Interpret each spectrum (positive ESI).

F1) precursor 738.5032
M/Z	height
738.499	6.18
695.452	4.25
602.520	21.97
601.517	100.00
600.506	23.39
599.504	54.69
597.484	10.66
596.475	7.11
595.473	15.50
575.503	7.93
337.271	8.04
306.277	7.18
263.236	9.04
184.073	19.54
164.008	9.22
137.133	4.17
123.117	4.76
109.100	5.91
Tentative composition C39H74NNaO8P+. Confidence 0.86. RT 585 s.
Fragment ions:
- 109.100 C8H13+
- 123.117 C9H15+
- 137.133 C10H17+
- 164.008 C2H8NNaO4P+
- 263.236 C18H31O+
- 306.277 C18H37NNaO+
- 337.271 C19H38NaO3+
- 595.473 C35H66NO4P+•
- 597.484 C37H66NaO4+
- 601.517 C37H70NaO4+
- 738.499 C39H74NNaO8P+ precursor

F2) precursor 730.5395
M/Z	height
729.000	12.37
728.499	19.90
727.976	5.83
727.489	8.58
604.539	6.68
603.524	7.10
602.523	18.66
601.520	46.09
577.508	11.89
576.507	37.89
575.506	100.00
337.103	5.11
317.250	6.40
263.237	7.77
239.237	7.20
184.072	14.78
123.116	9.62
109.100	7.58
The ion is C40H77NO8P+. RT 591 s.

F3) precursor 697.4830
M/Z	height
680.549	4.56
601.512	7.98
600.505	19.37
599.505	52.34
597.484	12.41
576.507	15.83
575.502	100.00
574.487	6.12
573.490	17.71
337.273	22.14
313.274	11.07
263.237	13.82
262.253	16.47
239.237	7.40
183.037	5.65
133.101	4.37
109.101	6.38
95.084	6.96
Tentatively the lipid PA 36:4 (C39H69O8P, [M+H]+). Confidence 0.57. RT 611 s.
Fragment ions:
- 109.101 C8H13+
- 133.101 C10H13+
- 239.237 C16H31O+
- 263.237 C18H31O+
- 313.274 C19H37O3+
- 337.273 C21H37O3+
- 575.502 C37H67O4+
- 597.484 C39H65O4+
- 599.505 C39H67O4+

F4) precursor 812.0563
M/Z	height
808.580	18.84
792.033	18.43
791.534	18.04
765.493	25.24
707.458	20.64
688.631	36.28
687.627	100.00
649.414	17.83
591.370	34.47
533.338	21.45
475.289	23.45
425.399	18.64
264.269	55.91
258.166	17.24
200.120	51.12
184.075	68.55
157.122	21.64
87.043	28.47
Fragments with one fitting formula: 157.122 C9H17O2+, 87.043 C4H7O2+. RT 640 s.

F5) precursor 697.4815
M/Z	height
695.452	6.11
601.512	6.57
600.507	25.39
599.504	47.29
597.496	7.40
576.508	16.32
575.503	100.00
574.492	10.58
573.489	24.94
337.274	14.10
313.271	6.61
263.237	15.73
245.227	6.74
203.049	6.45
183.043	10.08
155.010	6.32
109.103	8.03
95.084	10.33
Ion C39H70O8P+, likely [M+H]+ of C39H69O8P; structure open. Confidence 0.83. RT 645 s.
Fragment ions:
- 95.084 C7H11+
- 155.010 C3H8O5P+
- 245.227 C18H29+
- 263.237 C18H31O+
- 337.274 C21H37O3+
- 573.489 C37H65O4+
- 575.503 C37H67O4+
- 599.504 C39H67O4+

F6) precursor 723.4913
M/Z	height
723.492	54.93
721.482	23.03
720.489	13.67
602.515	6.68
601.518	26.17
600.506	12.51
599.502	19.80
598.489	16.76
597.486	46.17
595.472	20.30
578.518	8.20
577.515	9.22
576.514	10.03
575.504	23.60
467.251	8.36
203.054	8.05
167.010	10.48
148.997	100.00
Tentative composition C39H73NaO8P+. Another ion of the same compound would help confirm this. Confidence 0.59. RT 649 s.
Fragment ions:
- 148.997 C2H7NaO4P+
- 467.251 C23H41NaO6P+
- 575.504 C37H67O4+
- 577.515 C35H70NaO4+
- 599.502 C37H68NaO4+
- 601.518 C37H70NaO4+
- 723.492 C39H73NaO8P+ precursor

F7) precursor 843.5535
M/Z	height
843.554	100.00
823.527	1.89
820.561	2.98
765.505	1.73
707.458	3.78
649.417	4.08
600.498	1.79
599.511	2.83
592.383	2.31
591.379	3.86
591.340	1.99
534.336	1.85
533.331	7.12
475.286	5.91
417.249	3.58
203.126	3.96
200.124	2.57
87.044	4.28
Neutral losses: C6H6 to 765.505. Fragments with one fitting formula: 87.044 C4H7O2+. RT 650 s.

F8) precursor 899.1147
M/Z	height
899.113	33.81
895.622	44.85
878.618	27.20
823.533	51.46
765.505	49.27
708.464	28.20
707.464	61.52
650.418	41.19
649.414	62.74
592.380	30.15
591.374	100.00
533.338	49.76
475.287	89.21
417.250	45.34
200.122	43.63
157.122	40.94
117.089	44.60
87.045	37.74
Fragments with one fitting formula: 157.122 C9H17O2+, 87.045 C4H7O2+. RT 668 s.

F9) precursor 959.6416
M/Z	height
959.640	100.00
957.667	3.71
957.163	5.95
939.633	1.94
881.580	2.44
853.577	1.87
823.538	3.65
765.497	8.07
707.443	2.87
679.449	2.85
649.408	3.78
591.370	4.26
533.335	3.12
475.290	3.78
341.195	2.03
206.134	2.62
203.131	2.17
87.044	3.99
Neutral losses: HF to 939.633. Fragments with one fitting formula: 87.044 C4H7O2+. RT 691 s.

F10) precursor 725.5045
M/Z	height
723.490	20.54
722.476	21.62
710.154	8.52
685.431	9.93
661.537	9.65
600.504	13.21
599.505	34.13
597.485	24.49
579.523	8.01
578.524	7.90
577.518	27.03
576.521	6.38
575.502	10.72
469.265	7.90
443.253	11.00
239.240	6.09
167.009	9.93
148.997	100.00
Ion C39H75NaO8P+, likely [M+Na]+ of C39H75O8P; structure open. Confidence 0.95. RT 752 s.
Fragment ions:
- 148.997 C2H7NaO4P+
- 167.009 C2H9NaO5P+
- 443.253 C21H41NaO6P+
Structure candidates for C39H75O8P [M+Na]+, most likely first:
- 1-palmitoyl-2-oleoyl-glycero-3-phosphoethanol, CCCCCCCCC=CCCCCCCCC(=O)OC(COC(=O)CCCCCCCCCCCCCCC)COP(=O)(O)OCC: 30%
- CCCCCCCCC=CCCCCCCCC(=O)OCC(COP(=O)(O)OCC)OC(=O)CCCCCCCCCCCCCCC: 11%
- none of these: 59%

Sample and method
Source given for the study: food metagenome
Mass spectrometer: maXis
Preparation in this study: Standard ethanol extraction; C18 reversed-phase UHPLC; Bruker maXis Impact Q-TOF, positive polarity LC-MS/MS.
Run details: treatment: cooked; method: C18 RP-UHPLC, positive mode, maXis Impact; material: cherry; extract: ethanol
Study: GFOP - Food - Plate12 fruit vegetable
Keywords: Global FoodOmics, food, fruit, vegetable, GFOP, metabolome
